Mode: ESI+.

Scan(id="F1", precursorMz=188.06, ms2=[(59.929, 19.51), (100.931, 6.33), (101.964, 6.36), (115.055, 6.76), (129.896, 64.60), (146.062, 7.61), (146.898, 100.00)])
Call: Reads as inorganic or metal-containing ion. Retention 625 s.

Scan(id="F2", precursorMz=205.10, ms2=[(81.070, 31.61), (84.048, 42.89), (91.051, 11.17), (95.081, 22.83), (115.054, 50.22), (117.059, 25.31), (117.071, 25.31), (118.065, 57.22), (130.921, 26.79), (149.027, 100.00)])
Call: Low-mass fragments fit 115.054 C9H7+, 81.070 C6H9+. Retention 623 s.

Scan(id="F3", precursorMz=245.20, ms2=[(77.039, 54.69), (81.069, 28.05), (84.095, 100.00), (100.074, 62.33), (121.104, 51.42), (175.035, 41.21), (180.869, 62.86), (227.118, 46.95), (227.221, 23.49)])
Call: Reads as inorganic or metal-containing ion. A better scan would help confirm this. Retention 624 s.

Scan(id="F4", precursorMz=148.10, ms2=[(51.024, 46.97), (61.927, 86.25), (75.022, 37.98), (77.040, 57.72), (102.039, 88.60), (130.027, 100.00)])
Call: Reads as inorganic or metal-containing ion. A better scan would help confirm this. Retention 625 s.

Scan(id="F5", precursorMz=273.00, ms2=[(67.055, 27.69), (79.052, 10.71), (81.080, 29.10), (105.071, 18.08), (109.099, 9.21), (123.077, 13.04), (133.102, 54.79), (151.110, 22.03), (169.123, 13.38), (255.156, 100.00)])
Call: Reads as inorganic or metal-containing ion. A better scan would help confirm this. Retention 624 s.

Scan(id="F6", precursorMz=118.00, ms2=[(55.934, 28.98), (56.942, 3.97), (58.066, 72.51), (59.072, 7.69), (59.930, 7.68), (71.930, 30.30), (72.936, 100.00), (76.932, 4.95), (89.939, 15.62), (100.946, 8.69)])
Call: Reads as inorganic or metal-containing ion. Retention 623 s.

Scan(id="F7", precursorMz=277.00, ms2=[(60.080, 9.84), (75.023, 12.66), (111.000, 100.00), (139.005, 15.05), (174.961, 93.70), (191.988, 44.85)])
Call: Low-mass fragments fit 60.080 C3H10N+. Retention 623 s.

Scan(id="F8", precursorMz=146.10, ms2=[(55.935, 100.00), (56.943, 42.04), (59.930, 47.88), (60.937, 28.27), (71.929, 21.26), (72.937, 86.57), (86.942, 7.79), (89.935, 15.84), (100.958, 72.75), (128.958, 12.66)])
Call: Reads as inorganic or metal-containing ion. Retention 625 s.

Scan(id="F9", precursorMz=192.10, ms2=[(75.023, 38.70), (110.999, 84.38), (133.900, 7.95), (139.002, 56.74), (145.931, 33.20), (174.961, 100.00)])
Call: Reads as inorganic or metal-containing ion. A better scan would help confirm this. Retention 625 s.

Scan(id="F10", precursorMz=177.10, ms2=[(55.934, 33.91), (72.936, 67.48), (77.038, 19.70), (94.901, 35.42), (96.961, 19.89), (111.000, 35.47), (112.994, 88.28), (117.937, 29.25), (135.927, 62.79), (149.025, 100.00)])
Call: Reads as inorganic or metal-containing ion. A better scan would help confirm this. Retention 623 s.

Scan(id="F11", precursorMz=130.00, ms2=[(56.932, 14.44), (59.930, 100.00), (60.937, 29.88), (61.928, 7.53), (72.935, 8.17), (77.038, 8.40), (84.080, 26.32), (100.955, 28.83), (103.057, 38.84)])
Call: Reads as inorganic or metal-containing ion. A better scan would help confirm this. Retention 623 s.

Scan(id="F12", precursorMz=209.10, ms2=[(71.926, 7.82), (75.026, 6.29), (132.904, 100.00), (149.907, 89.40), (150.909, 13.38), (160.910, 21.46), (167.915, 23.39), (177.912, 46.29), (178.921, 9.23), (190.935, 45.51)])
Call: Reads as inorganic or metal-containing ion. Retention 624 s.

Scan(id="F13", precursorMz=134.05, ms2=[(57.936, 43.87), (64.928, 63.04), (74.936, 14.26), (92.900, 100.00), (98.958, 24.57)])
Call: Reads as inorganic or metal-containing ion. Retention 625 s.

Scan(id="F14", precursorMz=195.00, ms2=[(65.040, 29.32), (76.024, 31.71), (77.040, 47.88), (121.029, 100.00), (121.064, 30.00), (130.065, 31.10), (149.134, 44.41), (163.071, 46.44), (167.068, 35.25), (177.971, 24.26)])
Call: Not annotated. The spectrum may be mixed. Retention 624 s.

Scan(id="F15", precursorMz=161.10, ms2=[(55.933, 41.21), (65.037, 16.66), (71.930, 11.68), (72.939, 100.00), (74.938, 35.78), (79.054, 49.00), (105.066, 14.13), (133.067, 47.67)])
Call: Reads as inorganic or metal-containing ion. A better scan would help confirm this. Retention 626 s.

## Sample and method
Sample origin: Mus musculus
Acquired on: ABI Sciex 5600 TripleTOF
Run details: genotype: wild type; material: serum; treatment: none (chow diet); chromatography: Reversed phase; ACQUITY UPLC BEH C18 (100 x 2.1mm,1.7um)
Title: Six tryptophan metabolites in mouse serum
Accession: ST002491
